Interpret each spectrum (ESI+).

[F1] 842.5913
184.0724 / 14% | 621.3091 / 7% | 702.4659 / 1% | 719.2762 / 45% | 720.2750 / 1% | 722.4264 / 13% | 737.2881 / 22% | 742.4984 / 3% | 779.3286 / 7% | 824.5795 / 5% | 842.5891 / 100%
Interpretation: Tentative composition C46H85NO10P+. RT = 289 s

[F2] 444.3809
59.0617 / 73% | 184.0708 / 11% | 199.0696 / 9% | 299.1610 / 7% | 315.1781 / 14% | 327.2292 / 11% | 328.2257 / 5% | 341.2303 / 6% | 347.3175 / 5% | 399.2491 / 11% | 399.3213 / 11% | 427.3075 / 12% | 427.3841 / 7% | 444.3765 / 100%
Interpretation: Losses from the precursor: C2H7N to 399.3213. Low-mass fragments fit 59.0617 C2H7N2+. Formula candidates: C24H50N3O4+, score 0.26. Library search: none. RT = 203 s

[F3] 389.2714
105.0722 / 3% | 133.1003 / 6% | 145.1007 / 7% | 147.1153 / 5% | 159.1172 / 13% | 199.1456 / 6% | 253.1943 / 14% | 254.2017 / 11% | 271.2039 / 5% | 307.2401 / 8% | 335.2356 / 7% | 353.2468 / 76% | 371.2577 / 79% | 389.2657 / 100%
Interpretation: Tentative composition C24H37O4+. Class: Steroids and steroid derivatives. A better scan would help confirm this. (p = 0.86). RT = 289 s.
Assigned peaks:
- 389.2657 C24H37O4+ precursor
- 371.2577 C24H35O3+ (loss of H2O)
- 353.2468 C24H33O2+ (loss of 2 H2O)
- 335.2356 C24H31O+ (loss of 3 H2O)
- 307.2401 C23H31+ (loss of CH6O4)
- 271.2039 C19H27O+
- 253.1943 C19H25+
- 159.1172 C12H15+
- 145.1007 C11H13+
- 133.1003 C10H13+

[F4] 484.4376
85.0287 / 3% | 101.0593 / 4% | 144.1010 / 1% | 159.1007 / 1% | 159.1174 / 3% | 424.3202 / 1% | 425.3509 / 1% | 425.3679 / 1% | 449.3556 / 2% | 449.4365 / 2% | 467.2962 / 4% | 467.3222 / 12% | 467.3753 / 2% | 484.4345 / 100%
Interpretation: Low-mass fragments fit 159.1174 C12H15+, 85.0287 C4H5O2+. No confident formula. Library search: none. RT = 259 s

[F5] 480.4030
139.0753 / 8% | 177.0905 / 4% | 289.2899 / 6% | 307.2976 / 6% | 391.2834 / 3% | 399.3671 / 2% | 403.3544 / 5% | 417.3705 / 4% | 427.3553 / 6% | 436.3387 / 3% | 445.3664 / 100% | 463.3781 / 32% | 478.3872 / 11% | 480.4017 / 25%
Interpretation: Ion C29H54NO4+, likely [M+NH4]+ of C29H50O4; structure open. (p = 0.80). RT = 305 s.
Assigned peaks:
- 480.4017 C29H54NO4+ precursor
- 463.3781 C29H51O4+ (loss of NH3)
- 445.3664 C29H49O3+ (loss of H2O + NH3)
- 427.3553 C29H47O2+ (loss of 2 H2O + NH3)
- 417.3705 C28H49O2+ (loss of CH5NO2)
- 403.3544 C27H47O2+ (loss of C2H7NO2)
- 307.2976 C21H39O+
- 289.2899 C21H37+
- 139.0753 C8H11O2+
Chance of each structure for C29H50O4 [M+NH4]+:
- 0.19 Alpha-Tocospiro A, CC(=O)C1(O)C(C)=C(C)C(=O)C12CCC(C)(CCCC(C)CCCC(C)CCCC(C)C)O2
- 0.12 CC1=C(C)C(=O)C2(CCC(C)(O)CCCC(C)CCCC(C)CCCC(C)C)OC2(C)C1=O
- 0.07 CC(=O)C12OC(C)(CCCC(C)CCCC(C)CCCC(C)C)CCC1(O)C(=O)C(C)=C2C
- 0.62 not listed

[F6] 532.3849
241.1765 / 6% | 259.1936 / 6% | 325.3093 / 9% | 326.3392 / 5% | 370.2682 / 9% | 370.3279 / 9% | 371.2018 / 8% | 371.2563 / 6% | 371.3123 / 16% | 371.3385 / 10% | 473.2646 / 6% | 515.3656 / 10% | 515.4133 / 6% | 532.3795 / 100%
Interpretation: No confident formula. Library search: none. RT = 256 s

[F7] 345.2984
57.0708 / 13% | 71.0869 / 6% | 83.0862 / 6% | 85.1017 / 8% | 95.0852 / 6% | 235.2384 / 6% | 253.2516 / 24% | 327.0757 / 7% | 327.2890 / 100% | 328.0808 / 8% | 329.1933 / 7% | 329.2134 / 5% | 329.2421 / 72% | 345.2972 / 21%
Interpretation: A weak lead: MG 17:0, C20H40O4, [M+H]+. (p = 0.62). RT = 190 s.
Assigned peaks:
- 345.2972 C20H41O4+ precursor
- 327.2890 C20H39O3+ (loss of H2O)
- 253.2516 C17H33O+ (loss of C3H8O3)
- 95.0852 C7H11+
- 85.1017 C6H13+
- 83.0862 C6H11+
- 57.0708 C4H9+

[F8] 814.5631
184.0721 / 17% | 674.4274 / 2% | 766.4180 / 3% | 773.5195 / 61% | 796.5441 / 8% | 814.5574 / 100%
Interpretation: Tentative composition C44H81NO10P+. (p = 0.56). RT = 258 s.
Assigned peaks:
- 814.5574 C44H81NO10P+ precursor
- 796.5441 C44H79NO9P+ (loss of H2O)
- 184.0721 C5H15NO4P+
Chance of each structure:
- 0.16 p-isopgf2-pc, CCCCCCCCCCCCCCCC(=O)OCC(COP(=O)([O-])OCC[N+](C)(C)C)OC(=O)CCCC=CCC1C(O)CC(O)C1C=CC(O)CCCCC as [M+H-H2O]+
- 0.03 CCCCCCCCCCCCCCC=COCC(COP(=O)([O-])OCC[N+](C)(C)C)OC(=O)CCCC=CCC1C(=O)CC(O)C1C=CC(O)CCCCC as [M+H]+
- 0.81 not listed

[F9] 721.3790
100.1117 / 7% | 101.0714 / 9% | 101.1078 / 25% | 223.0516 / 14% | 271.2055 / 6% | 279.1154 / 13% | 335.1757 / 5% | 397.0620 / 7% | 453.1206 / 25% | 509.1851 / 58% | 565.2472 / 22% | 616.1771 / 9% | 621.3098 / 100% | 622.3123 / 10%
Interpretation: Low-mass fragments fit 101.1078 C5H13N2+, 101.0714 C4H9N2O+, 100.1117 C6H14N+. No confident formula. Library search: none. RT = 294 s

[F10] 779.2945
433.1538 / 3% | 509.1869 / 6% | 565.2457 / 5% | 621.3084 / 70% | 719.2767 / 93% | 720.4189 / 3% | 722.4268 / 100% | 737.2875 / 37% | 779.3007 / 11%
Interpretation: Losses from the precursor: C2H2O to 737.2875, C2H4O2 to 719.2767. No confident formula. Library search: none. RT = 288 s

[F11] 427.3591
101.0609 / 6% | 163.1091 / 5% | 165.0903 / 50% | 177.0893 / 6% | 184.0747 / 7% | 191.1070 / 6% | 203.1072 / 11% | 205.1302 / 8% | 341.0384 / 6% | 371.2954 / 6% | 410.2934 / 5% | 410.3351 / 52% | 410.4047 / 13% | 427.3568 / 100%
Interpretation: Losses from the precursor: NH3 to 410.3351, C4H8 to 371.2954. Low-mass fragments fit 101.0609 C5H9O2+. No confident formula. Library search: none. RT = 299 s

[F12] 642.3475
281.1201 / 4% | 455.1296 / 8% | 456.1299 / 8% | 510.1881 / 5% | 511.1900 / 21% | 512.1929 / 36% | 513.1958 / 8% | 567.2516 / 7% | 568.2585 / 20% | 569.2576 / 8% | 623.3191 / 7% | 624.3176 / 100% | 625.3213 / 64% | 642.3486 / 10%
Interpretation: Losses from the precursor: NH3 to 625.3213. No confident formula. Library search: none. RT = 288 s

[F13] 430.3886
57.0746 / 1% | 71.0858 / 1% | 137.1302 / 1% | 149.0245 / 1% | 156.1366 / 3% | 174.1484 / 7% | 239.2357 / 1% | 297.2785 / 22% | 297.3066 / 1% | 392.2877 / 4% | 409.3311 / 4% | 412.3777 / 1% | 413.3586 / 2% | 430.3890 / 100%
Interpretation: Ion C25H52NO4+, likely [M+H]+ of C25H51NO4; structure open. A better scan would help confirm this. (p = 0.79). RT = 244 s.
Assigned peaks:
- 430.3890 C25H52NO4+ precursor
- 297.2785 C19H37O2+
- 174.1484 C9H20NO2+

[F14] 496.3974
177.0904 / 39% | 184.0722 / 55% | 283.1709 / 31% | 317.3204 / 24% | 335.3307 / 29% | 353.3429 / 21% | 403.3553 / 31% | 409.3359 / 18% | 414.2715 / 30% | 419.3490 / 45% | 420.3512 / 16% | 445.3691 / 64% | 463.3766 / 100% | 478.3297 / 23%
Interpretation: No confident formula. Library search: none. RT = 303 s

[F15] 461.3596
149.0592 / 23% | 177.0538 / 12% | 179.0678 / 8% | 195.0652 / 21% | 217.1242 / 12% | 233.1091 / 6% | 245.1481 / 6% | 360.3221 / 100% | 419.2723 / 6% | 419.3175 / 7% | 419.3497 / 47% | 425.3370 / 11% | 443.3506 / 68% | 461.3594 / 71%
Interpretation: Tentative composition C29H49O4+. A better scan would help confirm this. (p = 0.56). RT = 272 s.
Assigned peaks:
- 461.3594 C29H49O4+ precursor
- 443.3506 C29H47O3+ (loss of H2O)
- 419.3497 C27H47O3+ (loss of C2H2O)
- 419.3175 C26H43O4+ (loss of C3H6)
- 195.0652 C10H11O4+
- 177.0538 C10H9O3+
- 149.0592 C9H9O2+
Chance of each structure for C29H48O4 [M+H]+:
- 0.15 Cc1c(C)c2c(c(C(=O)O)c1O)CCC(C)(CCCC(C)CCCC(C)CCCC(C)C)O2
- 0.13 Cc1c(O)c(C)c(C(=O)O)c2c1CCC(C)(CCCC(C)CCCC(C)CCCC(C)C)O2
- 0.72 not listed

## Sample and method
Source: Mus musculus
Time: 10 months
Material: plasma
Treatment: maternal Western diet plus BPA
Data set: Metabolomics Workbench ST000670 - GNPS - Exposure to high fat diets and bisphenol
